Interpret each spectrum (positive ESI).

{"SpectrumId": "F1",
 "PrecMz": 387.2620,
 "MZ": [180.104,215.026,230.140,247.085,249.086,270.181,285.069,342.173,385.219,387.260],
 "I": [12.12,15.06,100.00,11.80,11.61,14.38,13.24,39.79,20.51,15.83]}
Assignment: Likely formula C18H34N4O5 ([M+H]+, ion C18H35N4O5+). This scan alone may not settle the call. (p = 0.92). RT = 3.7 min.
Peaks:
  180.104 C10H14NO2+
  230.140 C11H20NO4+
  270.181 C13H24N3O3+
  387.260 C18H35N4O5+ precursor

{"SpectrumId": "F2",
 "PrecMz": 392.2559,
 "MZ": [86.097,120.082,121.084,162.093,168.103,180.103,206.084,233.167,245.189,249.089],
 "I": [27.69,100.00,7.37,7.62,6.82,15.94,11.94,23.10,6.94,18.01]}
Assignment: [M+H]+ of C21H33N3O4; a weak lead is Phe-Leu-Ile, CCC(C)C(NC(=O)C(CC(C)C)NC(=O)C(N)Cc1ccccc1)C(=O)O or something close to it. (p = 0.52). RT = 3.8 min.
Peaks:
  86.097 C5H12N+
  120.082 C8H10N+
  162.093 C10H12NO+
  168.103 C9H14NO2+
  180.103 C10H14NO2+
  206.084 C11H12NO3+
  233.167 C14H21N2O+
  245.189 C12H25N2O3+
  249.089 C12H13N2O4+

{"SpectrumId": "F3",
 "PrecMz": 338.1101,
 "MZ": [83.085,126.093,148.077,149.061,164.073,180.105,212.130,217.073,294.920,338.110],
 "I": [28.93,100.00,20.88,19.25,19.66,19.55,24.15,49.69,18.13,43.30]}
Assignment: Small ions: 126.093 C7H12NO+, 83.085 C6H11+. Formula: undetermined. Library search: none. RT = 3.8 min

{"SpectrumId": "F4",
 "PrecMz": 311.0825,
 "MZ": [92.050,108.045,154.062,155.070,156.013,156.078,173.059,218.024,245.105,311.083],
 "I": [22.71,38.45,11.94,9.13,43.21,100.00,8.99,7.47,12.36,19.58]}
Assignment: [M+H]+ of C12H14N4O4S, probably Sulfadimethoxine, COc1cc(NS(=O)(=O)c2ccc(N)cc2)nc(OC)n1. (p = 0.79). RT = 3.8 min.
Ranked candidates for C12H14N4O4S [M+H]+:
  Sulfadimethoxine, COc1cc(NS(=O)(=O)c2ccc(N)cc2)nc(OC)n1: 79%
  sulphamoprine, COc1cc(OC)nc(NS(=O)(=O)c2ccc(N)cc2)n1: 9%
  Sulfadoxine, COc1ncnc(NS(=O)(=O)c2ccc(N)cc2)c1OC: 5%
  other: 7%
Peaks:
  92.050 C6H6N+ from *c1ccc(N)cc1
  108.045 C6H6NO+
  154.062 C6H8N3O2+ from *Nc1cc(OC)nc(OC)n1
  156.013 C6H6NO2S+ from *S(=O)(=O)c1ccc(N)cc1
  156.078 C6H10N3O2+ from *Nc1cc(OC)nc(OC)n1
  218.024 C6H8N3O4S+ from *S(=O)(=O)Nc1cc(OC)nc(OC)n1
  245.105 C12H13N4O2+ loss of H2O2S
  311.083 C12H15N4O4S+ precursor

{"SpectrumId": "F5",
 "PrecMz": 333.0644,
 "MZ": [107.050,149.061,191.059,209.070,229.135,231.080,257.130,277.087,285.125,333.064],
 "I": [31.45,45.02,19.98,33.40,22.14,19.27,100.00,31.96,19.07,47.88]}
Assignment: Likely inorganic or metal-containing ion. This scan alone may not settle the call. (p = 0.76). RT = 3.8 min

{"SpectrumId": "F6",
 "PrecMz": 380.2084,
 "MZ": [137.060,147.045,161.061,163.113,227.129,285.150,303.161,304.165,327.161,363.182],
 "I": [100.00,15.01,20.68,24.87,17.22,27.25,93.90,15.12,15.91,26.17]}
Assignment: Neutral losses: NH3 to 363.182. Tentative formulas, best first: C20H30NO6+ (score 0.84, explains 92%). Top candidate: [M+NH4]+ of C20H26O6. Under C20H30NO6+: main product ions: 363.182 C20H27O6+, 327.161 C20H23O4+, 303.161 C18H23O4+, 285.150 C18H21O3+, 227.129 C12H19O4+, 163.113 C11H15O+, 161.061 C10H9O2+, 147.045 C9H7O2+, 137.060 C8H9O2+. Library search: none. RT = 3.9 min

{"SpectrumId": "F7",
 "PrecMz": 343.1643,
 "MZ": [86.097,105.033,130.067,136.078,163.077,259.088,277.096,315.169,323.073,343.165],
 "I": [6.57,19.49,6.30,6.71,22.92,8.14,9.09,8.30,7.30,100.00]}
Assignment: Likely formula C17H24N2O4 ([M+Na]+, ion C17H24N2NaO4+). This ion alone may not settle the call. (p = 0.86). RT = 3.9 min.
Peaks:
  86.097 C5H12N+
  105.033 C7H5O+
  130.067 C9H8N+
  163.077 C10H11O2+
  315.169 C16H24N2NaO3+ loss of CO
  343.165 C17H24N2NaO4+ precursor

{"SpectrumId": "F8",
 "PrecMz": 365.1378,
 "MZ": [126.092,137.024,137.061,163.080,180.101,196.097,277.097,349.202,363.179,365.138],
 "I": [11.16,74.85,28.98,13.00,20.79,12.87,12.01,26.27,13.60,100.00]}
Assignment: Formula: undetermined. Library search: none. RT = 4.0 min

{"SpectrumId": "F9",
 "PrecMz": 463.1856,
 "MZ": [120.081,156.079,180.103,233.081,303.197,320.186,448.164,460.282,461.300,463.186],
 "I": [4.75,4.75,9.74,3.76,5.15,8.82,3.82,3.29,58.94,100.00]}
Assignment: The ion is C24H28N2NaO6+. This ion alone may not settle the call. RT = 4.0 min

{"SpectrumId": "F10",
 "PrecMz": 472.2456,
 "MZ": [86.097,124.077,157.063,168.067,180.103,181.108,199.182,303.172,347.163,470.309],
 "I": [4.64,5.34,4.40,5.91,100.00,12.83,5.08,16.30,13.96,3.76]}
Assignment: Small ions: 168.067 C8H10NO3+, 124.077 C7H10NO+. Formula: undetermined. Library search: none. RT = 4.1 min

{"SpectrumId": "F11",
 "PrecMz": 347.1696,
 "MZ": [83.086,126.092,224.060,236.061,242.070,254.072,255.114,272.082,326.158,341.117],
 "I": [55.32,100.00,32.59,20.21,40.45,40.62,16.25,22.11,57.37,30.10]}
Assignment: Small ions: 83.086 C6H11+. Formula: undetermined. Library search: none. RT = 4.1 min

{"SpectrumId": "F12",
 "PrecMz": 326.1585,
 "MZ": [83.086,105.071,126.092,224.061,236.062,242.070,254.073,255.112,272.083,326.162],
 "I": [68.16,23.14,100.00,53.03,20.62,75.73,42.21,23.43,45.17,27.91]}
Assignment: Small ions: 105.071 C8H9+, 83.086 C6H11+. Formula: undetermined. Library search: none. RT = 4.1 min

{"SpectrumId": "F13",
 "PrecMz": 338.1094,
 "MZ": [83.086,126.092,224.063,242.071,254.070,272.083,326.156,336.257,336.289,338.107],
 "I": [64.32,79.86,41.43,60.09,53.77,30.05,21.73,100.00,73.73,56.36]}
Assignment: Small ions: 83.086 C6H11+. Formula: undetermined. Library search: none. RT = 4.2 min

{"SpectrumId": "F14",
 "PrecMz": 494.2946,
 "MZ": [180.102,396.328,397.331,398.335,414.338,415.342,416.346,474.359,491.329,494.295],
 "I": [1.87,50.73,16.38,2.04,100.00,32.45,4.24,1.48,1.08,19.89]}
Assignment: Likely formula C27H43NO5S ([M+H]+, ion C27H44NO5S+). (p = 0.81). RT = 4.2 min.
Peaks:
  396.328 C27H42NO+ loss of H2O4S
  414.338 C27H44NO2+ loss of SO3
  494.295 C27H44NO5S+ precursor

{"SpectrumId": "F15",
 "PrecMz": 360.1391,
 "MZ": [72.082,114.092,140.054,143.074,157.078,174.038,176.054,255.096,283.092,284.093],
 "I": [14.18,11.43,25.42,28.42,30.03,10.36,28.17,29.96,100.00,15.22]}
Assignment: Likely formula C18H21N3O3S ([M+H]+, ion C18H22N3O3S+). (p = 0.70). RT = 4.2 min.
Peaks:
  72.082 C4H10N+
  114.092 C6H12NO+
  140.054 C7H10NS+
  143.074 C10H9N+•
  157.078 C10H9N2+
  174.038 C10H8NS+
  176.054 C10H10NS+
  255.096 C15H15N2S+
  283.092 C16H15N2OS+ loss of C2H7NO2

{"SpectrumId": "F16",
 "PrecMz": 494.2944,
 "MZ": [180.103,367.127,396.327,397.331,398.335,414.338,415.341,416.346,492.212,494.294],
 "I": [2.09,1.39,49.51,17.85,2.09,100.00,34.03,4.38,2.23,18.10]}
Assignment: Likely formula C27H43NO5S ([M+H]+, ion C27H44NO5S+). (p = 0.81). RT = 4.2 min.
Peaks:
  396.327 C27H42NO+ loss of H2O4S
  414.338 C27H44NO2+ loss of SO3
  494.294 C27H44NO5S+ precursor

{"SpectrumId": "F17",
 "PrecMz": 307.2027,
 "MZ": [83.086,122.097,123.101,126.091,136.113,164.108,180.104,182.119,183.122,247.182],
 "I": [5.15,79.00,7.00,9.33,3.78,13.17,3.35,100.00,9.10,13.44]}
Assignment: Best ion formula, uncertain: C17H27N2O3+. (p = 0.51). RT = 4.3 min.
Peaks:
  83.086 C6H11+
  122.097 C8H12N+
  126.091 C7H12NO+
  164.108 C10H14NO+
  182.119 C10H16NO2+
  247.182 C15H23N2O+ loss of C2H4O2

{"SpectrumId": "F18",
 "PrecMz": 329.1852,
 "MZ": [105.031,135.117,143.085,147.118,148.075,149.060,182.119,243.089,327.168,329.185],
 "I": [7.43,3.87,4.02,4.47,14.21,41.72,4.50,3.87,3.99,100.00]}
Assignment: Small ions: 147.118 C11H15+. Formula: undetermined. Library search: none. RT = 4.3 min

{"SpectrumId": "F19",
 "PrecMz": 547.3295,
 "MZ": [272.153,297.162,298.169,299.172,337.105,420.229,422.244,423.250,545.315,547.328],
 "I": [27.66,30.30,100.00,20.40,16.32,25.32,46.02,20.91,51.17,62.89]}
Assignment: Best ion formula, uncertain: C32H43N4O4+. This scan alone may not settle the call. (p = 0.72). RT = 4.4 min.
Peaks:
  272.153 C16H20N2O2+•
  297.162 C18H21N2O2+
  298.169 C18H22N2O2+•
  420.229 C25H30N3O3+
  422.244 C25H32N3O3+
  547.328 C32H43N4O4+ precursor

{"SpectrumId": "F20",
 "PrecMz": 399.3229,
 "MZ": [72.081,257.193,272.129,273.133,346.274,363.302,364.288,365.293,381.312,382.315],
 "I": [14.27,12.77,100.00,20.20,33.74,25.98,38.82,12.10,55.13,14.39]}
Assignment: Neutral losses: H2O to 381.312, H2O + NH3 to 364.288, 2 H2O to 363.302. Small ions: 72.081 C4H10N+. Formula: undetermined. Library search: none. RT = 4.4 min

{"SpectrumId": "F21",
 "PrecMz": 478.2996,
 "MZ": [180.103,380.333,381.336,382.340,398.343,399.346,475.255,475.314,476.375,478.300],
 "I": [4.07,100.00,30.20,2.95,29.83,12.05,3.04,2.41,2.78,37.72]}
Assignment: Best ion formula, uncertain: C27H44NO4S+. (p = 0.63). RT = 4.4 min.
Peaks:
  180.103 C10H14NO2+
  380.333 C27H42N+ loss of H2O4S
  398.343 C27H44NO+ loss of SO3
  478.300 C27H44NO4S+ precursor

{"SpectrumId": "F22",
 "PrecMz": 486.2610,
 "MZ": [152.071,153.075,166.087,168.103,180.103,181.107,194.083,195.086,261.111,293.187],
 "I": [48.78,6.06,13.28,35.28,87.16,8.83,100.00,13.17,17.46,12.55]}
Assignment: Likely formula C26H35N3O6 ([M+H]+, ion C26H36N3O6+). (p = 0.78). RT = 4.5 min.
Ranked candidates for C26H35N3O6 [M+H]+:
  CCC1C(=O)NC(Cc2[nH]c(Cc3[nH]c(C=O)c(C)c3CCC(=O)O)c(CCC(=O)O)c2C)C1C (in silico): 12%
  other: 88%
Peaks:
  152.071 C8H10NO2+
  166.087 C9H12NO2+
  168.103 C9H14NO2+
  180.103 C10H14NO2+
  194.083 C10H12NO3+
  261.111 C10H17N2O6+
  293.187 C16H25N2O3+

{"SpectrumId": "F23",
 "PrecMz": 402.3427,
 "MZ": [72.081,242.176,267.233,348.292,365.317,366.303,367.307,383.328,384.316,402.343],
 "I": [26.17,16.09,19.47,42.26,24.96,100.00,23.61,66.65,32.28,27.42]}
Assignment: Small ions: 72.081 C4H10N+. Formula: undetermined. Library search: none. RT = 4.5 min

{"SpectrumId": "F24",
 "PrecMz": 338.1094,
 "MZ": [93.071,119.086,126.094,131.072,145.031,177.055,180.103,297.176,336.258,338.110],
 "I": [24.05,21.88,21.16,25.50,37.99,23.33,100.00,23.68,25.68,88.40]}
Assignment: Small ions: 131.072 C6H11O3+, 119.086 C9H11+, 93.071 C7H9+. Formula: undetermined. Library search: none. RT = 4.7 min

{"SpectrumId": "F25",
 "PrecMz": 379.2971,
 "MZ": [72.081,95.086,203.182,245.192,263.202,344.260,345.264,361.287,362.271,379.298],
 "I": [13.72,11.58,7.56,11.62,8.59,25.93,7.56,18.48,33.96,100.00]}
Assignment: Best ion formula, uncertain: C22H39N2O3+. This scan alone may not settle the call. (p = 0.73). RT = 4.7 min.
Peaks:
  72.081 C4H10N+
  95.086 C7H11+
  203.182 C15H23+
  245.192 C17H25O+
  263.202 C17H27O2+
  344.260 C22H34NO2+ loss of H2O + NH3
  361.287 C22H37N2O2+ loss of H2O
  362.271 C22H36NO3+ loss of NH3
  379.298 C22H39N2O3+ precursor

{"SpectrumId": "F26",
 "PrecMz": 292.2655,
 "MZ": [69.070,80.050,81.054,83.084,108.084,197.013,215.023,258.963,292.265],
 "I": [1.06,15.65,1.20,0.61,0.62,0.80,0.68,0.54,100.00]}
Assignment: Best ion formula, uncertain: C19H34NO+. (p = 0.73). RT = 4.7 min.
Peaks:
  69.070 C5H9+
  80.050 C5H6N+
  292.265 C19H34NO+ precursor

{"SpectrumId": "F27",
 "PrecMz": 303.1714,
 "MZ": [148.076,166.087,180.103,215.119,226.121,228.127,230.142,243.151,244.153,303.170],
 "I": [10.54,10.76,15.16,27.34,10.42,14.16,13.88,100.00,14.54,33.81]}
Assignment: [M+H]+ of C17H22N2O3; a weak lead is CCC1=C(C)C(=O)NC1=Cc1[nH]c(C)c(CCC(=O)O)c1C or something close to it. Class: Tetrapyrroles and derivatives. (p = 0.51). RT = 4.8 min.
Ranked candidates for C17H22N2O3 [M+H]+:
  CCC1=C(C)C(=O)NC1=Cc1[nH]c(C)c(CCC(=O)O)c1C: 20%
  CCC1=C(CC)C(=Cc2[nH]cc(CCC(=O)O)c2C)NC1=O: 4%
  CCC1=C(C)C(=O)NC1=Cc1cc(C)c(CCCC(=O)O)[nH]1: 3%
  other: 73%
Peaks:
  148.076 C9H10NO+
  166.087 C9H12NO2+
  180.103 C10H14NO2+
  215.119 C13H15N2O+ loss of C4H8O2
  228.127 C14H16N2O+•
  230.142 C14H18N2O+•
  243.151 C15H19N2O+ loss of C2H4O2
  303.170 C17H23N2O3+ precursor

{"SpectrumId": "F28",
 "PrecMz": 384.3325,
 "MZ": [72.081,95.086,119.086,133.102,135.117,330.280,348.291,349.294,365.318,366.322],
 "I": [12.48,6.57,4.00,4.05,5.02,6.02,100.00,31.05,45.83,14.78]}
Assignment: Best ion formula, uncertain: C22H43N2O3+. What was isolated is the M+1 isotope of that ion. (p = 0.74). RT = 4.9 min

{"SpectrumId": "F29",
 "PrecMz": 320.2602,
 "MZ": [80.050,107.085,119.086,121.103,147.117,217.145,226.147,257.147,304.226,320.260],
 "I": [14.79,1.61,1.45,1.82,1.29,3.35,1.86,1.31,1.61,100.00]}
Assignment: Best ion formula, uncertain: C20H34NO2+. (p = 0.86). RT = 4.9 min.
Peaks:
  80.050 C5H6N+
  107.085 C8H11+
  119.086 C9H11+
  147.117 C11H15+
  320.260 C20H34NO2+ precursor

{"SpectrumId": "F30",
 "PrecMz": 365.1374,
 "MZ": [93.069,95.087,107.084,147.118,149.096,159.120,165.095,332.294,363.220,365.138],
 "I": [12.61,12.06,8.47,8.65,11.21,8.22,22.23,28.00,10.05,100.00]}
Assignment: Best ion formula, uncertain: C20H22NaO5+. RT = 5.1 min

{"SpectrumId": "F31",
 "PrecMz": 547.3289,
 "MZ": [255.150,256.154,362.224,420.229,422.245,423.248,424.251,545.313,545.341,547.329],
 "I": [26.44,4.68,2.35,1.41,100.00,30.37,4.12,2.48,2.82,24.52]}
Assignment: Likely formula C32H42N4O4 ([M+H]+, ion C32H43N4O4+). (p = 0.80). RT = 5.2 min.
Peaks:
  255.150 C16H19N2O+
  422.245 C25H32N3O3+
  547.329 C32H43N4O4+ precursor

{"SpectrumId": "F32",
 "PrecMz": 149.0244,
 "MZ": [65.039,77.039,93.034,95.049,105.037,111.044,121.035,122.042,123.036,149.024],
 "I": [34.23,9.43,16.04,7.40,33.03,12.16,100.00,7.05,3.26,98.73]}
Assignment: The ion is C8H5O3+. RT = 5.2 min

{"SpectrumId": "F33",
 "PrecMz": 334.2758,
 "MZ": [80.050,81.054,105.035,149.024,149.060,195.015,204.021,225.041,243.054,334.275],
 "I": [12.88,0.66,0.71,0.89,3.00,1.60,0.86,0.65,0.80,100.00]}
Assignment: [M]+ of C21H36NO2; a weak lead is 16-pyridin-1-ium-1-ylhexadecanoic acid, O=C(O)CCCCCCCCCCCCCCC[n+]1ccccc1 or something close to it. (p = 0.68). RT = 5.2 min.
Ranked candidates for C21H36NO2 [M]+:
  16-pyridin-1-ium-1-ylhexadecanoic acid, O=C(O)CCCCCCCCCCCCCCC[n+]1ccccc1: 68%
  other: 32%
Peaks:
  80.050 C5H6N+
  105.035 C7H5O+
  149.060 C9H9O2+
  334.275 C21H36NO2+ precursor

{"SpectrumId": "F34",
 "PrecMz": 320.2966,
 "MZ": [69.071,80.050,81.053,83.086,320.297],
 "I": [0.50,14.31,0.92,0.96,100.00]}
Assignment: Likely formula C21H38NO ([M]+, ion C21H38NO+). (p = 0.85). RT = 5.3 min.
Ranked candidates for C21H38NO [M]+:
  16-pyridin-1-ium-1-ylhexadecan-1-ol, OCCCCCCCCCCCCCCCC[n+]1ccccc1: 16%
  other: 84%
Peaks:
  80.050 C5H6N+
  83.086 C6H11+
  320.297 C21H38NO+ precursor

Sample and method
Sample origin: Homo sapiens
Mass spectrometer: impact
Method: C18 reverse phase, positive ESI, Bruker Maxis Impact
Extract: methanol-water (1:1)
Clinical group: healthy
Material: feces
Study: SEED Grants - - Fecal
Keywords: GNPS, SEED Grants, Metabolomics, Fecal
